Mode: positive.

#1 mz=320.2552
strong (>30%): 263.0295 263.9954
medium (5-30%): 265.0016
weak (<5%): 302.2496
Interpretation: Ion formula probably C18H35NNaO2+. Another ion of the same compound would help confirm this. Elutes at 15.7 min.

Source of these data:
Organism: Homo sapiens
Mass spectrometer: LTQ Orbitrap Velos
Run details: treatment: MERS-CoV expressing RFP infection; method: lipidomics, positive mode; material: Calu-3 2B4 cells; time: 3 hours
Dataset: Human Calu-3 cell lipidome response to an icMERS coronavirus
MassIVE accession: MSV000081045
